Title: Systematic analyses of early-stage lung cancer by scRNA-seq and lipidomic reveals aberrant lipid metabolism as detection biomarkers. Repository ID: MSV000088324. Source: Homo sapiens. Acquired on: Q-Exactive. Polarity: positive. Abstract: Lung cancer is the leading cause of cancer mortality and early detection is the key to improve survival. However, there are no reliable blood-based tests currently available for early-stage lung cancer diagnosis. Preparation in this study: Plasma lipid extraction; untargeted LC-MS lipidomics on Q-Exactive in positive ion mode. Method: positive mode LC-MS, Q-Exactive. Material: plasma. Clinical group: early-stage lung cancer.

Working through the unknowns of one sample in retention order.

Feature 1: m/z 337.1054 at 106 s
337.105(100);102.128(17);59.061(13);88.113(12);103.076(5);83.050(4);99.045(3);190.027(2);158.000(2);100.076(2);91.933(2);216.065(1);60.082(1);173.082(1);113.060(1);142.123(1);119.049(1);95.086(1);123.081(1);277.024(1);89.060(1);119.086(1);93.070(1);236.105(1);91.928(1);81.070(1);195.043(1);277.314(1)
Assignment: Fragments with one fitting formula: 119.086 C9H11+, 102.128 C6H16N+, 95.086 C7H11+, 93.070 C7H9+, 89.060 C4H9O2+, 88.113 C5H14N+, 81.070 C6H9+, 60.082 C3H10N+, 59.061 C2H7N2+.

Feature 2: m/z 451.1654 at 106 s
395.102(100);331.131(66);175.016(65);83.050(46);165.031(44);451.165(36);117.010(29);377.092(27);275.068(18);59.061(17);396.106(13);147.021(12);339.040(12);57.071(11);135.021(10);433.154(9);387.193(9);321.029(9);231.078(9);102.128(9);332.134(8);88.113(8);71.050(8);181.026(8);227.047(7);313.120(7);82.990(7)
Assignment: Best ion formula, uncertain: C19H33O8P2+.
Peak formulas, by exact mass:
451.165: C19H33O8P2+ precursor
433.154: C19H31O7P2+ loss of H2O
395.102: C15H25O8P2+ loss of C4H8
377.092: C15H23O7P2+ loss of C4H10O
339.040: C11H17O8P2+
321.029: C11H15O7P2+
313.120: C15H22O5P+
231.078: C10H16O4P+
227.047: C10H12O4P+
181.026: C5H10O5P+
175.016: C6H8O4P+
165.031: C5H10O4P+
147.021: C5H8O3P+
135.021: C4H8O3P+
83.050: C5H7O+
82.990: H4O3P+
71.050: C4H7O+
57.071: C4H9+

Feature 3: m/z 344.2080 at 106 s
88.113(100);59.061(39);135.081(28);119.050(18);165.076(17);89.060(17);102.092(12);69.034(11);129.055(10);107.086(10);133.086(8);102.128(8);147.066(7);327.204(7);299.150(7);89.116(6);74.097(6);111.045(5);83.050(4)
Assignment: Fragments with one fitting formula: 107.086 C8H11+, 102.128 C6H16N+, 89.060 C4H9O2+, 88.113 C5H14N+, 74.097 C4H12N+, 59.061 C2H7N2+.

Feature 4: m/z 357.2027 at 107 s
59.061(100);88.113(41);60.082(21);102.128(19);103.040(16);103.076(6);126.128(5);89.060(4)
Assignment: Ranked ion formulas (unconfirmed): C17H29N2O6+ 0.47. Fragments with one fitting formula: 126.128 C8H16N+, 103.040 C4H7O3+, 102.128 C6H16N+, 88.113 C5H14N+, 60.082 C3H10N+, 59.061 C2H7N2+.

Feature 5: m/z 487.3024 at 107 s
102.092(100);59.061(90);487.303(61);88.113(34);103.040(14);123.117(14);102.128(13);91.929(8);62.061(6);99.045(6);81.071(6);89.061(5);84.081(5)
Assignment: Ranked ion formulas (unconfirmed): C24H43N2O8+ 0.15. Fragments with one fitting formula: 123.117 C9H15+, 103.040 C4H7O3+, 102.128 C6H16N+, 89.061 C4H9O2+, 88.113 C5H14N+, 84.081 C5H10N+, 81.071 C6H9+, 62.061 C2H8NO+, 59.061 C2H7N2+.

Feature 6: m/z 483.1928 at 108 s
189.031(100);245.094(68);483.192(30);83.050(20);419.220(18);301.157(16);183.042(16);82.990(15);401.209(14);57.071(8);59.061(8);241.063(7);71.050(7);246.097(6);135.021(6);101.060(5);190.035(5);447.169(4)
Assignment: Likely metal adduct ion.

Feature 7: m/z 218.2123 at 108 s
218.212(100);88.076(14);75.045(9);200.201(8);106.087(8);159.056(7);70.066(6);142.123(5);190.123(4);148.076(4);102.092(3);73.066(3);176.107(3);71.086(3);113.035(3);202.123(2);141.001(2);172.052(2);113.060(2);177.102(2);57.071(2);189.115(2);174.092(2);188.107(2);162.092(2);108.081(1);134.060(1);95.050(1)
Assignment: Likely formula C12H27NO2 ([M+H]+, ion C12H28NO2+).
Peak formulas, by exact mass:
218.212: C12H28NO2+ precursor
200.201: C12H26NO+ loss of H2O
106.087: C4H12NO2+
102.092: C5H12NO+
88.076: C4H10NO+
75.045: C3H7O2+
73.066: C4H9O+
71.086: C5H11+
70.066: C4H8N+
57.071: C4H9+
Chance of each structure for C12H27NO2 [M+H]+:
2-[2-hydroxyethyl(octyl)amino]ethanol, CCCCCCCCN(CCO)CCO (0.44)
none of these (0.56)

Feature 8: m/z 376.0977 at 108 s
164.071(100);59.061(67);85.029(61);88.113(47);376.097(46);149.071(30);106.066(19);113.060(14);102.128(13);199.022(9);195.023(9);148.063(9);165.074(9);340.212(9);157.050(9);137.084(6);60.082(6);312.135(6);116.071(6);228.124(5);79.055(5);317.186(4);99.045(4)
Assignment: Ranked ion formulas (unconfirmed): C17H18N3O5S+ 0.25; C13H18N3O10+ 0.17. Fragments with one fitting formula: 116.071 C5H10NO2+, 106.066 C7H8N+, 102.128 C6H16N+, 88.113 C5H14N+, 85.029 C4H5O2+, 60.082 C3H10N+, 59.061 C2H7N2+.

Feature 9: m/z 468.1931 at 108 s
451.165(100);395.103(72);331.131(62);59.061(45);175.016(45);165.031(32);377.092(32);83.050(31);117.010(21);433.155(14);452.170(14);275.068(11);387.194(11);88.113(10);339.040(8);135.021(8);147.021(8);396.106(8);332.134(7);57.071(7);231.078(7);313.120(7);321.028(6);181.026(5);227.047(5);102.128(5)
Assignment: Ranked ion formulas (unconfirmed): C21H31N3O7P+ 0.09. Fragments with one fitting formula: 88.113 C5H14N+, 59.061 C2H7N2+, 57.071 C4H9+.

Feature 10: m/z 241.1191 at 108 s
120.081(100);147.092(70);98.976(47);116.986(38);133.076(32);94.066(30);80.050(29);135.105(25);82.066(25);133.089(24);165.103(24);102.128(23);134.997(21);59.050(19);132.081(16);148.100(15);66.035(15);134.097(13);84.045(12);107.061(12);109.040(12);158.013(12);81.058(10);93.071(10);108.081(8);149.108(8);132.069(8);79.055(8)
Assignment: Fragments with one fitting formula: 134.097 C9H12N+, 133.076 C8H9N2+, 132.081 C9H10N+, 120.081 C8H10N+, 108.081 C7H10N+, 94.066 C6H8N+, 93.071 C7H9+, 84.045 C4H6NO+, 82.066 C5H8N+, 80.050 C5H6N+, 79.055 C6H7+, 66.035 C4H4N+, 59.050 C3H7O+.

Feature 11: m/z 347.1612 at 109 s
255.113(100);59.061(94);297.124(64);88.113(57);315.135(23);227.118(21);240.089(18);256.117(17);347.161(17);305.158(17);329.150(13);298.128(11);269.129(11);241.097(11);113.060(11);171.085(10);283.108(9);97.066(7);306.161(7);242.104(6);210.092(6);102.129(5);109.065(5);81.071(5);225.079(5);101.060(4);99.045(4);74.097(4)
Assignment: Ranked ion formulas (unconfirmed): C18H23N2O5+ 0.72. If right, neutral C18H22N2O5, [M+H]+. If C18H23N2O5+: fragment formulas: 329.150 C18H21N2O4+, 315.135 C17H19N2O4+, 297.124 C17H17N2O3+, 283.108 C16H15N2O3+, 269.129 C16H17N2O2+, 255.113 C15H15N2O2+, 242.104 C11H16NO5+, 241.097 C14H13N2O2+, 240.089 C11H14NO5+, 227.118 C14H15N2O+, 225.079 C11H13O5+, 210.092 C14H12NO+, 113.060 C6H9O2+, 109.065 C7H9O+, 102.129 C6H16N+, 101.060 C5H9O2+, 99.045 C5H7O2+, 97.066 C6H9O+, 88.113 C5H14N+, 81.071 C6H9+, 74.097 C4H12N+, 59.061 C2H7N2+. Mass differences fit H2O to 329.150, CH4O to 315.135.

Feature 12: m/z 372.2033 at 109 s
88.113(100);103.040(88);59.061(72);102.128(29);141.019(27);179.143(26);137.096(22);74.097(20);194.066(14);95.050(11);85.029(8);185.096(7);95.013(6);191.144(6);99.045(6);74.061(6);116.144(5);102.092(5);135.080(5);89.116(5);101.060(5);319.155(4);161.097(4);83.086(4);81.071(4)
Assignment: Best ion formula, uncertain: C18H30NO7+.
Peak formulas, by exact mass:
319.155: C18H23O5+ loss of 2 H2O + NH3
194.066: C6H12NO6+
191.144: C13H19O+
185.096: C13H13O+
179.143: C12H19O+
161.097: C11H13O+
141.019: C6H5O4+
137.096: C9H13O+
135.080: C9H11O+
103.040: C4H7O3+
101.060: C5H9O2+
99.045: C5H7O2+
95.050: C6H7O+
95.013: C5H3O2+
85.029: C4H5O2+
83.086: C6H11+
81.071: C6H9+

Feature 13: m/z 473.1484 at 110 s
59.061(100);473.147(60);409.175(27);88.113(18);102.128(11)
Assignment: Fragments with one fitting formula: 102.128 C6H16N+, 88.113 C5H14N+, 59.061 C2H7N2+.

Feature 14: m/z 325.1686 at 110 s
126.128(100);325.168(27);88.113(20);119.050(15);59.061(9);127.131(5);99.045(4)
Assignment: Best ion formula, uncertain: C17H26ClN2O2+.
Peak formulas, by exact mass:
325.168: C17H26ClN2O2+ precursor
126.128: C8H16N+
119.050: C8H7O+
99.045: C5H7O2+
88.113: C5H14N+
59.061: C2H7N2+
Chance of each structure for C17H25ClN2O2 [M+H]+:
CCCN1CCCCC1C(=O)Nc1c(C)cc(Cl)c(O)c1C (in silico) (0.06)
CCC1CCCCN1CC(=O)Nc1cc(C)c(Cl)cc1OC (0.05)
none of these (0.89)

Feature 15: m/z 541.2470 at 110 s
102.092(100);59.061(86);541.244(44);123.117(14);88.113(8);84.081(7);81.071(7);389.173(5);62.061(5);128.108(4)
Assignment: Fragments with one fitting formula: 123.117 C9H15+, 88.113 C5H14N+, 84.081 C5H10N+, 81.071 C6H9+, 59.061 C2H7N2+.

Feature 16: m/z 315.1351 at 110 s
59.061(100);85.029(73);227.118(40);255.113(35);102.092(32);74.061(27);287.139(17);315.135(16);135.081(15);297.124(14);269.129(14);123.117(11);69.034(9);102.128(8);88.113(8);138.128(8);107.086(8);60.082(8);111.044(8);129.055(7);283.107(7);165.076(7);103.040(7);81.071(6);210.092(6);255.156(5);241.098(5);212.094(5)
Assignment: Likely formula C17H18N2O4 ([M+H]+, ion C17H19N2O4+).
Peak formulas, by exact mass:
315.135: C17H19N2O4+ precursor
297.124: C17H17N2O3+ loss of H2O
287.139: C16H19N2O3+ loss of CO
283.107: C16H15N2O3+ loss of CH4O
269.129: C16H17N2O2+ loss of CH2O2
255.113: C15H15N2O2+ loss of C2H4O2
241.098: C14H13N2O2+ loss of C3H6O2
227.118: C14H15N2O+ loss of C3H4O3
212.094: C10H14NO4+
210.092: C14H12NO+
135.081: C9H11O+
129.055: C6H9O3+
123.117: C9H15+
111.044: C6H7O2+
107.086: C8H11+
103.040: C4H7O3+
102.092: C5H12NO+
85.029: C4H5O2+
81.071: C6H9+
74.061: C3H8NO+
69.034: C4H5O+
60.082: C3H10N+
59.061: C2H7N2+

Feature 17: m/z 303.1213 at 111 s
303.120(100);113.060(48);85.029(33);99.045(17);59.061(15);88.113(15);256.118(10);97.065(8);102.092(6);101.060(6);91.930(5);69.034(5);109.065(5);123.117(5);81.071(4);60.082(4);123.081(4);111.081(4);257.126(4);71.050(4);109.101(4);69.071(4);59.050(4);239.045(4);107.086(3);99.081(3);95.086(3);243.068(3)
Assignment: Ranked ion formulas (unconfirmed): C12H19N2O7+ 0.08. Fragments with one fitting formula: 109.101 C8H13+, 107.086 C8H11+, 95.086 C7H11+, 88.113 C5H14N+, 85.029 C4H5O2+, 81.071 C6H9+, 69.071 C5H9+, 60.082 C3H10N+, 59.061 C2H7N2+, 59.050 C3H7O+.

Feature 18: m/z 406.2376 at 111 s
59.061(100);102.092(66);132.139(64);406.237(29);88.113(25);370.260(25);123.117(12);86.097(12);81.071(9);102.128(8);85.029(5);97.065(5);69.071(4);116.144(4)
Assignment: Ranked ion formulas (unconfirmed): C18H36N3O5S+ 0.09. Fragments with one fitting formula: 132.139 C7H18NO+, 123.117 C9H15+, 102.128 C6H16N+, 88.113 C5H14N+, 86.097 C5H12N+, 81.071 C6H9+, 59.061 C2H7N2+.

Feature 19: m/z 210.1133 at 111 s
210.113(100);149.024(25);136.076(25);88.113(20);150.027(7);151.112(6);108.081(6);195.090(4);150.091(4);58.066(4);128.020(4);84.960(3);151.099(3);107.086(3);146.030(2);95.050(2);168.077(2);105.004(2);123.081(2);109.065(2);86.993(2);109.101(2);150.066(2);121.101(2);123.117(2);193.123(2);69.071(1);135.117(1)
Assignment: Best ion formula, uncertain: C11H16NO3+.
